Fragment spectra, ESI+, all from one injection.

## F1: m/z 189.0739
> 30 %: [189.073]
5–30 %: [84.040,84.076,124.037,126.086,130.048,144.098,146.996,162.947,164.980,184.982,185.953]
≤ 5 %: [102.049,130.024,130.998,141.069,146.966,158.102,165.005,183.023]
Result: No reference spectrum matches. No confident formula. Mass differences fit CH4S to 141.069. Fragments with one fitting formula: 141.069 C11H9+. RT 0.3 min.

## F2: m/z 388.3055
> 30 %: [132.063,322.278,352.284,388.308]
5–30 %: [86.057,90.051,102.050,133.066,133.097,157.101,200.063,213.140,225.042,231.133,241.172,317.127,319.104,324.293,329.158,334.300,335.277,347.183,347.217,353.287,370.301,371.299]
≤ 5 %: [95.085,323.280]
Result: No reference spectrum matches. No confident formula. Mass differences fit 2 H2O to 352.284. Fragments with one fitting formula: 157.101 C12H13+. RT 3.9 min.

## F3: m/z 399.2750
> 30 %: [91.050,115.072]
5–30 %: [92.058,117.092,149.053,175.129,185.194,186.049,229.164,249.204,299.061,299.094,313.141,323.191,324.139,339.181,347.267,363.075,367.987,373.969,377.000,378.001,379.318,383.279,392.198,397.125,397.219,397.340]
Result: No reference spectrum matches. No confident formula. Fragments with one fitting formula: 117.092 C6H13O2+. RT 4.1 min.

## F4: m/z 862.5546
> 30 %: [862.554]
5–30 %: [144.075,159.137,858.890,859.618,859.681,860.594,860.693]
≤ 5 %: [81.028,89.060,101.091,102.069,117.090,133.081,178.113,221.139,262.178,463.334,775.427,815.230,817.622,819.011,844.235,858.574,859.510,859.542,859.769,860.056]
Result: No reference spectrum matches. No confident formula. Fragments with one fitting formula: 144.075 C5H10N3O2+, 89.060 C4H9O2+. RT 5.7 min.

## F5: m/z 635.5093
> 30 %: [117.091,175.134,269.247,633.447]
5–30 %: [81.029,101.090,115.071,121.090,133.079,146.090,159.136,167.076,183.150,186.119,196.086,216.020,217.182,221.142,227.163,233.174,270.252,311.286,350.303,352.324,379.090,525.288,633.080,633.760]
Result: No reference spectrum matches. No confident formula. Fragments with one fitting formula: 146.090 C5H12N3O2+. RT 6.2 min.

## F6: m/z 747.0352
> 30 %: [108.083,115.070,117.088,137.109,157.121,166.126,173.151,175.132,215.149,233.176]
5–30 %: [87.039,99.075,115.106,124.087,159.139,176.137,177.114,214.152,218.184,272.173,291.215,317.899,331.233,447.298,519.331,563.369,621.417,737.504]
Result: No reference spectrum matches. No confident formula. Fragments with one fitting formula: 159.139 C9H19O2+. RT 7.0 min.

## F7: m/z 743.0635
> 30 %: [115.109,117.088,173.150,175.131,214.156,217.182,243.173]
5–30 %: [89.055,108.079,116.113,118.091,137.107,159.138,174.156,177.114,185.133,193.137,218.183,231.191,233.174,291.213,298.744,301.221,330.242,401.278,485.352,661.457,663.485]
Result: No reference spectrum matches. No confident formula. Fragments with one fitting formula: 137.107 C8H13N2+. RT 7.3 min.

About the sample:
Sample origin: Homo sapiens
Mass spectrometer: maXis
Study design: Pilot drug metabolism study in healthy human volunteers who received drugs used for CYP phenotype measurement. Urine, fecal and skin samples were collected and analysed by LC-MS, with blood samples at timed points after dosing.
Material: skin
Clinical group: healthy
Dataset: DrugMetabolism
Keywords: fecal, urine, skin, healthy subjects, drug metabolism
